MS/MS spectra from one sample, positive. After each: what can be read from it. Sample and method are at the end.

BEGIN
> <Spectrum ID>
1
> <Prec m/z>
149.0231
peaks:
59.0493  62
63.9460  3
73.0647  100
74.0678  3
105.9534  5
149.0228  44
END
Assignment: The ion is C8H5O3+. A better scan would help confirm this. Much of the strong signal is not assigned to this ion. tR 13.3 min.

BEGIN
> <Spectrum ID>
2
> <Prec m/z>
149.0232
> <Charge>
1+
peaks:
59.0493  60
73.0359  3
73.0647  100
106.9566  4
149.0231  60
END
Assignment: Tentative composition C8H5O3+. May be an in-source fragment. Much of the strong signal is not assigned to this ion. tR 12.9 min.

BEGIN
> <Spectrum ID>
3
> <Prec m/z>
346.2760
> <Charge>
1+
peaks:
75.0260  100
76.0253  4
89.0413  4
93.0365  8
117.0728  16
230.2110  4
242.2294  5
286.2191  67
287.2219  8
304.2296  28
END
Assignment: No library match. Formula candidates: C19H40NO2S+ (80% of fragment height). Losses from the precursor: C3H6 to 304.2296. tR 13.1 min.

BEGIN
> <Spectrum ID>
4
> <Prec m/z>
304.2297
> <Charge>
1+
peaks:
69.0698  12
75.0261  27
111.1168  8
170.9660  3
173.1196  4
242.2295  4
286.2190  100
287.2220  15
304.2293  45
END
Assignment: Tentative composition C16H34NO2S+. A better scan would help confirm this. Confidence 0.82. tR 12.6 min.
Peak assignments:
  m/z 69.0698 C5H9+
  m/z 75.0261 C3H7S+
  m/z 111.1168 C8H15+ loss of C8H19NO2S
  m/z 286.2190 C16H32NOS+ loss of H2O
  m/z 304.2293 C16H34NO2S+ (precursor)
Ranked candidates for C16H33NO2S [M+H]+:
  4-[[methyl(9-sulfanylnonyl)amino]methyl]oxan-4-ol, CN(CCCCCCCCCS)CC1(O)CCOCC1: 18%
  not listed: 82%

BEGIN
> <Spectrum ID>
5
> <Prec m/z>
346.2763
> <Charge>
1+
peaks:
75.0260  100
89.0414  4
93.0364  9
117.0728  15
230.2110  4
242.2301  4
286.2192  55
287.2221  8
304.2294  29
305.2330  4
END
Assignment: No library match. Formula candidates: C19H40NO2S+ (82% of fragment height). The first would be C19H39NO2S as [M+H]+. Assuming C19H40NO2S+: peaks explained: 304.2294 C16H34NO2S+, 286.2192 C16H32NOS+, 230.2110 C13H28NO2+, 117.0728 C6H13S+, 93.0364 C3H9OS+, 75.0260 C3H7S+. Losses from the precursor: C3H6 to 304.2294. tR 13.2 min.

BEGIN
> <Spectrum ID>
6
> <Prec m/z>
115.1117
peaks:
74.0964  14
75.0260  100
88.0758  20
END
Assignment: Ion C7H15O+, likely [M+H]+ of C7H14O; structure open. tR 13.3 min.

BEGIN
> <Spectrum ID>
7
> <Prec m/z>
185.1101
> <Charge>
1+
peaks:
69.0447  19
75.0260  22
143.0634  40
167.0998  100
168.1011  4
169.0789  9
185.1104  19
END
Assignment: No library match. No formula scored well. Losses from the precursor: H2O to 167.0998, C3H6 to 143.0634. Small ions: 69.0447 C3H5N2+. tR 12.6 min.

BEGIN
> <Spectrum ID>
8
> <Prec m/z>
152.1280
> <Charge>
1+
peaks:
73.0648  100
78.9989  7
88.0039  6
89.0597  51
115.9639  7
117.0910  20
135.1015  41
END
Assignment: [M+NH4]+ of C6H14O3, probably 2-(2-Ethoxyethoxy)ethanol, CCOCCOCCO. Likely class: Organooxygen compounds. Confidence 0.80. tR 12.7 min.
Peak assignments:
  m/z 73.0648 C4H9O+ from *CCOCC
  m/z 89.0597 C4H9O2+ loss of C2H9NO
  m/z 117.0910 C6H13O2+ loss of H2O + NH3
  m/z 135.1015 C6H15O3+ loss of NH3
Ranked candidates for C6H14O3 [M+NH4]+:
  2-(2-Ethoxyethoxy)ethanol, CCOCCOCCO: 80%
  not listed: 20%

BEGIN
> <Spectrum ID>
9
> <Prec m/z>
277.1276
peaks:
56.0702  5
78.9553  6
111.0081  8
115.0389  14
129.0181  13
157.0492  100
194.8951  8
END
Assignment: [M+H]+ of C12H20O7; probably Triethyl citrate, CCOC(=O)CC(O)(CC(=O)OCC)C(=O)OCC or a near isomer. Likely class: Carboxylic acids and derivatives. Confidence 0.78. tR 12.7 min.
Peak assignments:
  m/z 111.0081 C5H3O3+ loss of C7H18O4
  m/z 115.0389 C5H7O3+ loss of C7H14O4
  m/z 129.0181 C5H5O4+ loss of C7H16O3
  m/z 157.0492 C7H9O4+ loss of C5H12O3
Ranked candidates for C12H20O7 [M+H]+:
  Triethyl citrate, CCOC(=O)CC(O)(CC(=O)OCC)C(=O)OCC: 45%
  not listed: 55%

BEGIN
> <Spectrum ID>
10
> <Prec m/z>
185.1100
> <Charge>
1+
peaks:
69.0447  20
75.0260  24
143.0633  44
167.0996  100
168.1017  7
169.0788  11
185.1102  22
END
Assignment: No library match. No formula scored well. Losses from the precursor: H2O to 167.0996, C3H6 to 143.0633. Small ions: 69.0447 C3H5N2+. tR 13.0 min.

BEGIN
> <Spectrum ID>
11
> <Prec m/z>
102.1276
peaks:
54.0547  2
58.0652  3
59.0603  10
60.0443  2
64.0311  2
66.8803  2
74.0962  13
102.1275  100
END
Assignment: [M+H]+ of C6H15N; best candidate, uncertain: Triethylamine, CCN(CC)CC. tR 12.7 min.

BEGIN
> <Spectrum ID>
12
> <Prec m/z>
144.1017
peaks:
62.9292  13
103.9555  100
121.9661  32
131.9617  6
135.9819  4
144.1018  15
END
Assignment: Tentative composition C7H14NO2+. Much of the strong signal is not assigned to this ion. tR 13.2 min.

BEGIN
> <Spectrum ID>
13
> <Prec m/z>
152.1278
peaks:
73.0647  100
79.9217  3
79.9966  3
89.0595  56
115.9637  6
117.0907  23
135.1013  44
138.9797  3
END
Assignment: [M+NH4]+ of C6H14O3, probably 2-(2-Ethoxyethoxy)ethanol, CCOCCOCCO. Likely class: Organooxygen compounds. Confidence 0.80. tR 13.2 min.
Peak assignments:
  m/z 73.0647 C4H9O+ from *CCOCC
  m/z 89.0595 C4H9O2+ loss of C2H9NO
  m/z 117.0907 C6H13O2+ loss of H2O + NH3
  m/z 135.1013 C6H15O3+ loss of NH3
Ranked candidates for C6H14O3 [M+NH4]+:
  2-(2-Ethoxyethoxy)ethanol, CCOCCOCCO: 80%
  not listed: 20%

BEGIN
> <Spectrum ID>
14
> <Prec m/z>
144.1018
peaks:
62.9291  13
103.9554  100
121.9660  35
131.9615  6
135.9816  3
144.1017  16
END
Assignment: Tentative composition C7H14NO2+. Much of the strong signal is not assigned to this ion. tR 12.8 min.

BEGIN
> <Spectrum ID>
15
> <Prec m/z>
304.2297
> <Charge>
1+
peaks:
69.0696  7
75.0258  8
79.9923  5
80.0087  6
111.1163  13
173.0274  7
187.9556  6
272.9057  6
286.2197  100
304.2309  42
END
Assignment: Tentative composition C16H34NO2S+. A better scan would help confirm this. Confidence 0.67. tR 13.0 min.
Peak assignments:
  m/z 69.0696 C5H9+
  m/z 75.0258 C3H7S+
  m/z 111.1163 C8H15+ loss of C8H19NO2S
  m/z 286.2197 C16H32NOS+ loss of H2O
  m/z 304.2309 C16H34NO2S+ (precursor)
Ranked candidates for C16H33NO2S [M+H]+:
  4-[[methyl(9-sulfanylnonyl)amino]methyl]oxan-4-ol, CN(CCCCCCCCCS)CC1(O)CCOCC1: 17%
  not listed: 83%

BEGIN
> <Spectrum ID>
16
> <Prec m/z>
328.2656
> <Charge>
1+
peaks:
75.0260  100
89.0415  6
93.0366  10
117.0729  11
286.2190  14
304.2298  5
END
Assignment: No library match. Formula candidates: C19H38NOS+ (81% of fragment height). The first would be C19H37NOS as [M+H]+. Assuming C19H38NOS+: peaks explained: 286.2190 C16H32NOS+, 117.0729 C6H13S+, 93.0366 C3H9OS+, 89.0415 C4H9S+, 75.0260 C3H7S+. Losses from the precursor: C3H6 to 286.2190. tR 13.0 min.

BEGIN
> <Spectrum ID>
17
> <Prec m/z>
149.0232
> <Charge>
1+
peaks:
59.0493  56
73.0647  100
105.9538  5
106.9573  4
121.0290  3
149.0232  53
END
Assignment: The ion is C8H5O3+. A better scan would help confirm this. Much of the strong signal is not assigned to this ion. tR 12.6 min.

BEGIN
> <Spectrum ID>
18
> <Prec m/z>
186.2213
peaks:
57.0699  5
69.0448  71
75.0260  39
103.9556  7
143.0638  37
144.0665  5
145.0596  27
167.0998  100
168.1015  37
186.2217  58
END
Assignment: Tentative composition C12H28N+. A better scan would help confirm this. Much of the strong signal is not assigned to this ion. tR 13.0 min.

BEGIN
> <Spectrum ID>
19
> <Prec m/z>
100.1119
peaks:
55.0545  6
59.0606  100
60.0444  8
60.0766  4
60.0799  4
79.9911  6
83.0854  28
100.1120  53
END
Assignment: The ion is C6H14N+. tR 12.7 min.

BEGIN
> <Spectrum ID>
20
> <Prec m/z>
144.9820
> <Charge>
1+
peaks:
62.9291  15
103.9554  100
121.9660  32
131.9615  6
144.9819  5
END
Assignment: Reads as inorganic or metal-containing ion. Confidence 0.80. tR 12.8 min.

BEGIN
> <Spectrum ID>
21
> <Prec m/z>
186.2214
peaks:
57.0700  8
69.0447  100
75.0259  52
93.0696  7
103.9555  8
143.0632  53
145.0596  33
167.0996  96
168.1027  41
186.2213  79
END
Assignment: Tentative composition C12H28N+. A better scan would help confirm this. Much of the strong signal is not assigned to this ion. tR 12.6 min.

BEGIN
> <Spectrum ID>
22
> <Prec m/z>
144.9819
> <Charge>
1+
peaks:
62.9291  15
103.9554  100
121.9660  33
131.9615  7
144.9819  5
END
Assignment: Reads as inorganic or metal-containing ion. Confidence 0.80. tR 13.0 min.

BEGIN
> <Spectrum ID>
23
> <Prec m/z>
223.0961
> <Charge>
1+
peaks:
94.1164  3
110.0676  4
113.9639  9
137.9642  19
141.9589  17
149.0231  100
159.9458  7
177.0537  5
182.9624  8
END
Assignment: [M+H]+ of C12H14O4; best candidate, uncertain: Diethyl phthalate, CCOC(=O)c1ccccc1C(=O)OCC. Likely class: Benzene and substituted derivatives. Confidence 0.62. tR 12.7 min.
Peak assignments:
  m/z 149.0231 C8H5O3+ loss of C4H10O
  m/z 177.0537 C10H9O3+ loss of C2H6O
Ranked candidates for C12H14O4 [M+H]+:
  Diethyl phthalate, CCOC(=O)c1ccccc1C(=O)OCC: 62%
  not listed: 38%

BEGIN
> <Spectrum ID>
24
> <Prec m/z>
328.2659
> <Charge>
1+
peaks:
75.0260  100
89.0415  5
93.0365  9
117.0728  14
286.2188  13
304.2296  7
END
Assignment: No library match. Formula candidates: C19H38NOS+ (75% of fragment height). The first would be C19H37NOS as [M+H]+. Assuming C19H38NOS+: assigned ions: 286.2188 C16H32NOS+, 117.0728 C6H13S+, 93.0365 C3H9OS+, 89.0415 C4H9S+, 75.0260 C3H7S+. Losses from the precursor: C3H6 to 286.2188. tR 12.9 min.

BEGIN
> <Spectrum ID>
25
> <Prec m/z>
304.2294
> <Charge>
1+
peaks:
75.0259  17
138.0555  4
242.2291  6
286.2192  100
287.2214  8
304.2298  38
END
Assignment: Tentative composition C16H34NO2S+. A better scan would help confirm this. Confidence 0.61. tR 13.2 min.
Peak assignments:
  m/z 75.0259 C3H7S+
  m/z 286.2192 C16H32NOS+ loss of H2O
  m/z 304.2298 C16H34NO2S+ (precursor)
Ranked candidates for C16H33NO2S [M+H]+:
  4-[[methyl(9-sulfanylnonyl)amino]methyl]oxan-4-ol, CN(CCCCCCCCCS)CC1(O)CCOCC1: 14%
  not listed: 86%

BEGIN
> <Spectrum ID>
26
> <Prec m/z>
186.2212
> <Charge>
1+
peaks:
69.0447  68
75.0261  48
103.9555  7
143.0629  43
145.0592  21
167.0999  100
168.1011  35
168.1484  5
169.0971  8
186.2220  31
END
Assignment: Tentative composition C12H28N+. A better scan would help confirm this. Much of the strong signal is not assigned to this ion. tR 13.2 min.

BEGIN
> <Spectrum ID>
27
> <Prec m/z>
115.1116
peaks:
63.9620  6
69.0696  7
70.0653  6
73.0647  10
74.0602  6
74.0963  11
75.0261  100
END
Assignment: Ion C7H15O+, likely [M+H]+ of C7H14O; structure open. tR 12.7 min.

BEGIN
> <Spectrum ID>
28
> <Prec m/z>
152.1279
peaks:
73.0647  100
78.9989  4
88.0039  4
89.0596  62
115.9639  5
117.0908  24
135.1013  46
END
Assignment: [M+NH4]+ of C6H14O3, probably 2-(2-Ethoxyethoxy)ethanol, CCOCCOCCO. Likely class: Organooxygen compounds. Confidence 0.80. tR 13.4 min.
Peak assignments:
  m/z 73.0647 C4H9O+ from *CCOCC
  m/z 89.0596 C4H9O2+ loss of C2H9NO
  m/z 117.0908 C6H13O2+ loss of H2O + NH3
  m/z 135.1013 C6H15O3+ loss of NH3
Ranked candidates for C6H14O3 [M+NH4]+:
  2-(2-Ethoxyethoxy)ethanol, CCOCCOCCO: 80%
  not listed: 20%

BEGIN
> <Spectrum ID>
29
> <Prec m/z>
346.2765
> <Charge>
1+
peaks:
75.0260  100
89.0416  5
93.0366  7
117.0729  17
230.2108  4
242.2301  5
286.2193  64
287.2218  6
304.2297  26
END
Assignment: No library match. Formula candidates: C19H40NO2S+ (78% of fragment height). Losses from the precursor: C3H6 to 304.2297. tR 12.7 min.

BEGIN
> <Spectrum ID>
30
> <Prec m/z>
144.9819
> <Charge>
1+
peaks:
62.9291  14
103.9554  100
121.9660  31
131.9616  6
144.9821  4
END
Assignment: Reads as inorganic or metal-containing ion. Confidence 0.80. tR 13.2 min.

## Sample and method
Organisms in the study include: Aspergillaceae sp., Meruliaceae sp.
Acquired on: Q Exactive Plus
Sample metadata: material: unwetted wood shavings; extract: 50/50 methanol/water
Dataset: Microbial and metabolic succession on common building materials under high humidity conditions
Keywords: metabolomics, built environment, wood
